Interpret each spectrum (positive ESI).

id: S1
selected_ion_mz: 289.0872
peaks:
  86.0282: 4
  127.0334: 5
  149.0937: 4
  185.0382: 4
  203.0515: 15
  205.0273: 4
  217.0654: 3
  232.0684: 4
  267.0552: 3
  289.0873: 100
The ion is C10H18NaO8+. A better scan would help confirm this. It comes off at 0.6 min.

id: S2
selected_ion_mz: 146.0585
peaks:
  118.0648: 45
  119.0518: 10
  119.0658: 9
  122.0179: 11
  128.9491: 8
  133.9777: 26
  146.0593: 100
The ion is C9H8NO+. Possibly formed in the source. It comes off at 1.3 min.

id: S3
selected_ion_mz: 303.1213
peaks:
  137.0587: 100  # C8H9O2+
  153.0678: 9  # C12H9+
  167.0698: 7  # C9H11O3+
  179.0662: 7
  203.0747: 10
  213.0363: 10
  223.0974: 7
  259.0896: 10
  263.8976: 8
  267.0933: 7
Ion formula probably C17H19O5+. A better scan would help confirm this. Estimated probability 0.73. It comes off at 1.4 min.

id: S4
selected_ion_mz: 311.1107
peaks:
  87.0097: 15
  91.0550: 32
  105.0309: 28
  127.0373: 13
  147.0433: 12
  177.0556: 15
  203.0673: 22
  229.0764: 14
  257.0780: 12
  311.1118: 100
Ion formula probably C15H19O7+. A better scan would help confirm this. It comes off at 1.4 min.

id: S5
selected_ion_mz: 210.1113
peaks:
  136.0595: 9
  142.9843: 5
  150.0891: 100  # C9H12NO+ (loss of C2H4O2)
  172.9651: 7
  184.0510: 6
  186.9629: 10
  188.0338: 8
  192.1006: 43  # C11H14NO2+ (loss of H2O)
  193.1031: 19
  210.1122: 80  # C11H16NO3+ precursor
Ion formula probably C11H16NO3+. Estimated probability 0.59. It comes off at 1.5 min.

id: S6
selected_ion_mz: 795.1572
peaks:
  145.0260: 12
  177.0527: 35  # C10H9O3+ feruloyl acylium
  178.0544: 8
  199.0342: 8  # C10H8NaO3+
  233.0204: 11
  281.0982: 7
  406.1113: 8
  407.0652: 6
  409.0714: 100
  410.0736: 15
Likely O-Feruloylgalactaric acid, COc1cc(C=CC(=O)OC(C(=O)O)C(O)C(O)C(O)C(=O)O)ccc1O (C16H18O11, [2M+Na]+). Likely class: Organooxygen compounds. Another ion of the same compound would help confirm this. Estimated probability 0.79. It comes off at 1.6 min.

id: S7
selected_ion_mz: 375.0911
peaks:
  105.0306: 7
  127.0370: 100  # C6H7O3+
  128.0397: 6
  145.0269: 3
  177.0548: 5  # C10H9O3+
  201.1308: 4
  231.0438: 4
  373.1089: 18
  373.1818: 12
  375.0908: 17  # C15H19O11+ precursor
Ion formula probably C15H19O11+. A better scan would help confirm this. Estimated probability 0.77. It comes off at 1.6 min.

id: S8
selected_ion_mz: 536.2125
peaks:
  150.0902: 41  # C9H12NO+
  163.0370: 11  # C9H7O3+
  170.0771: 16
  175.0399: 24
  177.0571: 19
  207.0638: 100  # C11H11O4+
  208.0674: 13
  355.1146: 11  # C20H19O6+
  518.2057: 29
  536.2162: 32
Ion C26H34NO11+, likely [M+H]+ of C26H33NO11; structure open. Estimated probability 0.89. It comes off at 2.0 min.
Structure candidates for C26H33NO11 [M+H]+, most likely first: CNCC(O)c1ccc(OC2OC(COC(=O)C=Cc3cc(OC)c(O)c(OC)c3)C(O)C(O)C2O)cc1 (in silico) 14% | none of these 86%

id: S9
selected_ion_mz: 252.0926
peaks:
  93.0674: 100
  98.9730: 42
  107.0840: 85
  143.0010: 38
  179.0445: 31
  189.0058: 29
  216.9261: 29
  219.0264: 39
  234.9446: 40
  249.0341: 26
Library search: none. No confident formula. It comes off at 2.1 min.

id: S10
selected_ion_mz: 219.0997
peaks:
  129.0648: 4
  157.0639: 5  # C11H9O+ (loss of C2H6O2)
  158.0728: 4
  169.0634: 10  # C12H9O+ (loss of CH6O2)
  174.0660: 19
  185.0931: 4
  189.0892: 21  # C12H13O2+ (loss of CH2O)
  191.0999: 5
  201.0884: 14  # C13H13O2+ (loss of H2O)
  219.1002: 100  # C13H15O3+ precursor
Ion formula probably C13H15O3+. Estimated probability 0.59. It comes off at 2.6 min.

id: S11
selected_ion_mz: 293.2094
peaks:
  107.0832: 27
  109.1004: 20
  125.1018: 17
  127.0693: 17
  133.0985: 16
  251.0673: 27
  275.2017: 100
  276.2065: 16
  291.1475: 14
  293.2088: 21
The ion is C18H29O3+. A better scan would help confirm this. Much of the strong signal is not assigned to this ion. It comes off at 4.1 min.

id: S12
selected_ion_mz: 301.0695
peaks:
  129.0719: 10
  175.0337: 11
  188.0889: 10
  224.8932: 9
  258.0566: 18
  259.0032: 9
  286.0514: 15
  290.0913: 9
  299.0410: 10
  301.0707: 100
Ion formula probably C16H13O6+. It comes off at 4.2 min.

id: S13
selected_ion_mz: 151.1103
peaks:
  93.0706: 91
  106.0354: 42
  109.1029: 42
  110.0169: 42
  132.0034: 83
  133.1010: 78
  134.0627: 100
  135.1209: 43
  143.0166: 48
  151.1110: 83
Ion formula probably C10H15O+. A better scan would help confirm this. It comes off at 4.3 min.

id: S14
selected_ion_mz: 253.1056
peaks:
  107.0488: 12  # C7H7O+
  119.0474: 14  # C8H7O+
  168.0794: 9
  175.0390: 75  # C10H7O3+ (loss of C3H10O2)
  178.0259: 10
  192.0438: 12
  207.0635: 100  # C11H11O4+ (loss of C2H6O)
  208.0642: 22
  231.9395: 10
  234.9498: 15
Ion formula probably C13H17O5+. Estimated probability 0.59. It comes off at 4.3 min.
Structure candidates for C13H16O5 [M+H]+, most likely first: ethyl (E)-3-(4-hydroxy-3,5-dimethoxyphenyl)prop-2-enoate, CCOC(=O)C=Cc1cc(OC)c(O)c(OC)c1 38% | ethyl 3-(3-hydroxy-2,4-dimethoxyphenyl)prop-2-enoate, CCOC(=O)C=Cc1ccc(OC)c(O)c1OC 3% | none of these 59%

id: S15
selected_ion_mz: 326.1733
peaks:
  105.0329: 71  # C7H5O+
  133.0633: 16  # C9H9O+
  187.1123: 19
  205.1152: 18
  244.0293: 16
  271.0905: 20
  292.1131: 12
  308.1638: 100  # C20H22NO2+ (loss of H2O)
  309.1560: 15
  326.1762: 28  # C20H24NO3+ precursor
Ion formula probably C20H24NO3+. Estimated probability 0.60. It comes off at 5.3 min.
Structure candidates for C20H23NO3 [M+H]+, most likely first: CCN1CCOC(O)(c2ccccc2)C1CC(=O)c1ccccc1 15% | C=C1CC23CC4(O)C5C6(C)CC(=O)CC57C(C2C(=O)C1CC37)N4C6 8% | none of these 77%

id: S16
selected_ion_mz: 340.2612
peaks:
  98.9825: 100  # H4O4P+
  113.1331: 18  # C8H17+
  211.1061: 10  # C8H20O4P+
  224.1036: 8
  276.2089: 7
  283.0088: 11
  283.1386: 12
  293.0730: 7
  318.6533: 7
  338.1114: 22
Ion formula probably C16H39NO4P+. Estimated probability 0.68. It comes off at 7.8 min.

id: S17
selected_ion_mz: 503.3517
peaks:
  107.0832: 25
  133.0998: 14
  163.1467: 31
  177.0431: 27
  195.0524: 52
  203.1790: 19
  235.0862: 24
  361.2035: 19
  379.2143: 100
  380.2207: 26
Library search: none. No confident formula. It comes off at 8.0 min.

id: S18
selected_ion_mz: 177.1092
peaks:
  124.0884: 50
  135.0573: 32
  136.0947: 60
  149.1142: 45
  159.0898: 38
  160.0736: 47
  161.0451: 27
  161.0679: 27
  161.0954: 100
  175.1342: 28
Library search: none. No confident formula. Precursor loses CO to 149.1142. Fragments with one fitting formula: 136.0947 C5H14NO3+. It comes off at 14.6 min.

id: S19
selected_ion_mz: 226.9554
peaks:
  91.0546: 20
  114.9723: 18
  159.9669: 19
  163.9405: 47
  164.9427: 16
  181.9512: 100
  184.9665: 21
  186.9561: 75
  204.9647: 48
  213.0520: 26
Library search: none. No confident formula. It comes off at 15.0 min.

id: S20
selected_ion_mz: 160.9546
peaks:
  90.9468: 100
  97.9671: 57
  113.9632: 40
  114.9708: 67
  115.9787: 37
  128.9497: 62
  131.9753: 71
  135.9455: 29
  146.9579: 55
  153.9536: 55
Likely metal adduct ion. Estimated probability 0.78. It comes off at 15.0 min.

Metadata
Organism: Citrus sinensis
Acquired on: maXis 4G
Preparation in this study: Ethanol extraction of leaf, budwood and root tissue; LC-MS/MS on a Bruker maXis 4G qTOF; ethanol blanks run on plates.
This injection: health: Survivor; setting: orchard grove; strain: Parson Brown scion; material: Budwood; disease rating: 2.5; genotype: rootstock Sour Orange; extract: ethanol
Project: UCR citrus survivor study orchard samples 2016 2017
